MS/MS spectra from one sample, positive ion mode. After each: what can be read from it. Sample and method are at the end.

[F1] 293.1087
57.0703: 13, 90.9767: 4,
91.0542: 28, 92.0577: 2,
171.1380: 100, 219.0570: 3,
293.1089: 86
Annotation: Small ions: 91.0542 C7H7+, 57.0703 C4H9+. Commonly read as 91.0542 (benzyl or tropylium), though other structures fit. Retention 315 s.

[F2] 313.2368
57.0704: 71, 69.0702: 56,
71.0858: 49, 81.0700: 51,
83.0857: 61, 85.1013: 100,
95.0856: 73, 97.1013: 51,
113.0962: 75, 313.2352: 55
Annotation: Small ions: 113.0962 C7H13O+, 97.1013 C7H13+, 95.0856 C7H11+, 85.1013 C6H13+, 83.0857 C6H11+, 81.0700 C6H9+, 69.0702 C5H9+, 57.0704 C4H9+. Retention 315 s.

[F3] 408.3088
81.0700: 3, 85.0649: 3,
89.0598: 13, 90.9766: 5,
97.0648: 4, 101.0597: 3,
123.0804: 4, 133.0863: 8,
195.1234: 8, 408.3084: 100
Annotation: Small ions: 133.0863 C6H13O3+, 123.0804 C8H11O+, 101.0597 C5H9O2+, 97.0648 C6H9O+, 89.0598 C4H9O2+, 85.0649 C5H9O+, 81.0700 C6H9+. Commonly read as 133.0863 (polyethylene glycol unit), 89.0598 (polyethylene glycol unit), though other structures fit. Retention 317 s.

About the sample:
MS platform: Q Exactive
Study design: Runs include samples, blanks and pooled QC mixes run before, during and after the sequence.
Run type: blank
Project: Laboratory UC Berkeley Metabolomics
Tags: metabolomics, LC/MS
Accession: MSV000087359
